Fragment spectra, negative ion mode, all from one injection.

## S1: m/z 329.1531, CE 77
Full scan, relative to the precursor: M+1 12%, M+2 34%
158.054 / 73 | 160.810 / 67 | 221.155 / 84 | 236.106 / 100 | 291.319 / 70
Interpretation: Tentative composition C17H26ClO4-. Much of the strong signal is not assigned to this ion. Elutes at 1145 s.

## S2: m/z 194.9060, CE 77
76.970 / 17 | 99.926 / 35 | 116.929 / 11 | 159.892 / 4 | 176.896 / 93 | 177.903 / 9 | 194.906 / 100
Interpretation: Reads as inorganic or metal-containing ion. (p = 0.80). Elutes at 1146 s.

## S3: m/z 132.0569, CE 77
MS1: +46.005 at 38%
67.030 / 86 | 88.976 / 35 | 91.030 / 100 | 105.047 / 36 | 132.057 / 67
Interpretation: Likely formula C7H7N3 ([M-H]-, ion C7H6N3-). This scan alone may not settle the call. (p = 0.78). Elutes at 1146 s.
Peak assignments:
- 132.057 C7H6N3- precursor
- 105.047 C6H5N2- (HCN lost)
- 91.030 C5H3N2- (C2H3N lost)
- 67.030 C3H3N2- (C4H3N lost)

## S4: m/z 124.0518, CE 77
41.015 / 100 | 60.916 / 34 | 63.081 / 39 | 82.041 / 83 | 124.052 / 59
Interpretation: Likely formula C5H7N3O ([M-H]-, ion C5H6N3O-). (p = 0.88) The spectrum may be mixed. Elutes at 1146 s.
Peak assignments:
- 124.052 C5H6N3O- precursor
- 82.041 C3H4N3- (C2H2O lost)

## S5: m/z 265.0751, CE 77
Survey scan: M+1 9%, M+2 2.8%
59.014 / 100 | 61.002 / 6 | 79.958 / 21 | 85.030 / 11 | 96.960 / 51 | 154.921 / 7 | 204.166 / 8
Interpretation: Ion formula C10H17O6S-; adduct and structure open. This scan alone may not settle the call. (p = 0.91). Elutes at 1146 s.
Peak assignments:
- 96.960 HO4S-
- 85.030 C4H5O2-
- 59.014 C2H3O2-

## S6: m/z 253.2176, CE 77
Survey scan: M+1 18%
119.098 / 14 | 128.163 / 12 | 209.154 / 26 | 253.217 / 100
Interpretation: Likely formula C16H30O2 ([M-H]-, ion C16H29O2-). Elutes at 1147 s.

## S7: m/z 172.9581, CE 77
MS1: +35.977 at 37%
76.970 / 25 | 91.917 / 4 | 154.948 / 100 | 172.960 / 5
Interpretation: Tentative composition C2H5O5S2-. This scan alone may not settle the call. (p = 0.84). Elutes at 1147 s.
Peak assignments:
- 172.960 C2H5O5S2- precursor
- 154.948 C2H3O4S2- (H2O lost)
- 76.970 CHO2S- (CH4O3S lost)

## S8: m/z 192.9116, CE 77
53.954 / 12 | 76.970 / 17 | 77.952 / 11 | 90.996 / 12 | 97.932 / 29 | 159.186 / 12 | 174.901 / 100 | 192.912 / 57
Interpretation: Reads as inorganic or metal-containing ion. This scan alone may not settle the call. (p = 0.78). Elutes at 1147 s.

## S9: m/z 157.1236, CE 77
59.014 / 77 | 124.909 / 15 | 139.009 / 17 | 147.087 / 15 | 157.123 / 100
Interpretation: Likely formula C9H18O2 ([M-H]-, ion C9H17O2-). (p = 0.80) The spectrum may be mixed. Elutes at 1147 s.
Peak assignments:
- 157.123 C9H17O2- precursor
- 59.014 C2H3O2- (C7H14 lost)
Candidates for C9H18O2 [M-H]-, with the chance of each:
- Heptyl acetate, CCCCCCCOC(C)=O: 28%
- other: 72%

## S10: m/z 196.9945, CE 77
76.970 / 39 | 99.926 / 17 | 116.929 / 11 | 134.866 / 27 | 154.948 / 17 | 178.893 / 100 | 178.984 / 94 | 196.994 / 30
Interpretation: Reads as inorganic or metal-containing ion. (p = 0.80) The spectrum may be mixed. Elutes at 1148 s.

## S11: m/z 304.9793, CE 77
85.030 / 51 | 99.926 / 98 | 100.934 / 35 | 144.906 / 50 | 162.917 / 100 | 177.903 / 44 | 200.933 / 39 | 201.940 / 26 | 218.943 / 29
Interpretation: Reads as inorganic or metal-containing ion. (p = 0.80). Elutes at 1148 s.

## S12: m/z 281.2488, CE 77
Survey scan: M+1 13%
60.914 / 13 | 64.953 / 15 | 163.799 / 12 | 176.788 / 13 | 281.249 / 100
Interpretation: Ion formula C18H33O2-; adduct and structure open. Elutes at 1148 s.

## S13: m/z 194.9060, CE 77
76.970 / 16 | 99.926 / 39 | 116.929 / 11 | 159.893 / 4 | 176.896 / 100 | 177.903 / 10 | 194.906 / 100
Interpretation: Reads as inorganic or metal-containing ion. (p = 0.80). Elutes at 1149 s.

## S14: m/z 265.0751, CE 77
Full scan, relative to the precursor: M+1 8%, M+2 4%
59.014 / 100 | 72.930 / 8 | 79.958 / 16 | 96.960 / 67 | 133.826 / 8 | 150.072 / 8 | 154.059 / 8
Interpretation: Tentative composition C10H17O6S-. (p = 0.72). Elutes at 1150 s.
Peak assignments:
- 96.960 HO4S-
- 59.014 C2H3O2-

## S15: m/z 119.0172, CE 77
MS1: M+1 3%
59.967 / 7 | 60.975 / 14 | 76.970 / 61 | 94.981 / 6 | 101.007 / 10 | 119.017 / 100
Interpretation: Tentative composition C4H7O2S-. Class: Sulfonyls. (p = 0.51). Elutes at 1150 s.
Peak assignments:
- 119.017 C4H7O2S- precursor
- 101.007 C4H5OS- (H2O lost)
- 76.970 CHO2S- (C3H6 lost)
- 60.975 CHOS- (C3H6O lost)

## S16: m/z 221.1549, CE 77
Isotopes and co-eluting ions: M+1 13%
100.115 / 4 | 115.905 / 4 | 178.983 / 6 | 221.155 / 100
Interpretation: Tentative composition C14H21O2-. May be an in-source fragment. Elutes at 1150 s.

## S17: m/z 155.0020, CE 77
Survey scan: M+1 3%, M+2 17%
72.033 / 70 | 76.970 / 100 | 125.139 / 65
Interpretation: Tentative composition C3H7O5S-. Elutes at 1150 s.

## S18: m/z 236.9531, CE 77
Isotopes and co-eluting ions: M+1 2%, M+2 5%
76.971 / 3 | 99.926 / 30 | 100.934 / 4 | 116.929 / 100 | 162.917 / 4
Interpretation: Reads as inorganic or metal-containing ion. This scan alone may not settle the call. (p = 0.78). Elutes at 1150 s.

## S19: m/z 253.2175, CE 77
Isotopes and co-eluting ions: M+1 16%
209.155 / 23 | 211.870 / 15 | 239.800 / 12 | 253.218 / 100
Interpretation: Likely formula C16H30O2 ([M-H]-, ion C16H29O2-). Elutes at 1150 s.

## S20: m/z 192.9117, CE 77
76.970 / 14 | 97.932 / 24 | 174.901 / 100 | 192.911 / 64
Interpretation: Reads as inorganic or metal-containing ion. This scan alone may not settle the call. (p = 0.78). Elutes at 1151 s.

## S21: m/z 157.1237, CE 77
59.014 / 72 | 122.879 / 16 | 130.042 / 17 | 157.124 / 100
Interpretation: Likely formula C9H18O2 ([M-H]-, ion C9H17O2-). (p = 0.88) The spectrum may be mixed. Elutes at 1151 s.
Peak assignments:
- 157.124 C9H17O2- precursor
- 59.014 C2H3O2- (C7H14 lost)
Candidates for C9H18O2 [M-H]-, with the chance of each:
- Heptyl acetate, CCCCCCCOC(C)=O: 29%
- other: 71%

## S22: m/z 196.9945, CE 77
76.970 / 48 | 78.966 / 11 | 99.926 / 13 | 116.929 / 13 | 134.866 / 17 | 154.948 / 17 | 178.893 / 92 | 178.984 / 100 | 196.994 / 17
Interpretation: Reads as inorganic or metal-containing ion. (p = 0.80) The spectrum may be mixed. Elutes at 1152 s.

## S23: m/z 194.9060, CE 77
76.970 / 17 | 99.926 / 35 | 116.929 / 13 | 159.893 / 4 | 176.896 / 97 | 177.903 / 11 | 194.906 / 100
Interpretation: Reads as inorganic or metal-containing ion. (p = 0.80). Elutes at 1152 s.

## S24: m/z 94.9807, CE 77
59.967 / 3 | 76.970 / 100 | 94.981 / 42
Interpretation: Ion formula CH3O3S-; adduct and structure open. This scan alone may not settle the call. (p = 0.96). Elutes at 1152 s.
Peak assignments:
- 94.981 CH3O3S- precursor
- 76.970 CHO2S- (H2O lost)
Candidates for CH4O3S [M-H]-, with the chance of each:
- Methanesulfonic acid, CS(=O)(=O)O: 22%
- C=S(=O)(O)O: 5%
- other: 73%

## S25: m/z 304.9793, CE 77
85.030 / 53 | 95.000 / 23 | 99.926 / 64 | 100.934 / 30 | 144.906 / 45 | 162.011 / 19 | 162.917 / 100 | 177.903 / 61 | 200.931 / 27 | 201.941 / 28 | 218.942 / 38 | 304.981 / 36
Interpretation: Reads as inorganic or metal-containing ion. (p = 0.80). Elutes at 1152 s.

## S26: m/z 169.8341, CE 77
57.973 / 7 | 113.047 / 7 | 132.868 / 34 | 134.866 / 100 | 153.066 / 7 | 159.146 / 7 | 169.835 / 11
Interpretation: Reads as inorganic or metal-containing ion. This scan alone may not settle the call. (p = 0.78). Elutes at 1152 s.

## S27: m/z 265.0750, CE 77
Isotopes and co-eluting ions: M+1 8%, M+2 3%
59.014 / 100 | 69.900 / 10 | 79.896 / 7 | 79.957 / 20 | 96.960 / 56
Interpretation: Tentative composition C10H17O6S-. This scan alone may not settle the call. (p = 0.87). Elutes at 1153 s.
Peak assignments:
- 96.960 HO4S-
- 59.014 C2H3O2-

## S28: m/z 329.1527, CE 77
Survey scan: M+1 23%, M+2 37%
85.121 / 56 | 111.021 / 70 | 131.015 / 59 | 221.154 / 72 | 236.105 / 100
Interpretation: Tentative composition C17H26ClO4-. Elutes at 1153 s.

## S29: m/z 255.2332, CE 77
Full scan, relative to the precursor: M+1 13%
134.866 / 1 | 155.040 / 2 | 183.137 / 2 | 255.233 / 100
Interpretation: Ion formula C16H31O2-; adduct and structure open. Elutes at 1153 s.

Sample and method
Organism: Escherichia coli
Instrument: Thermo Orbitrap Exploris 240
Sample: time: 0 h; treatment: untreated growth control; strain: clinical isolate; material: bacterial cell pellet
Title: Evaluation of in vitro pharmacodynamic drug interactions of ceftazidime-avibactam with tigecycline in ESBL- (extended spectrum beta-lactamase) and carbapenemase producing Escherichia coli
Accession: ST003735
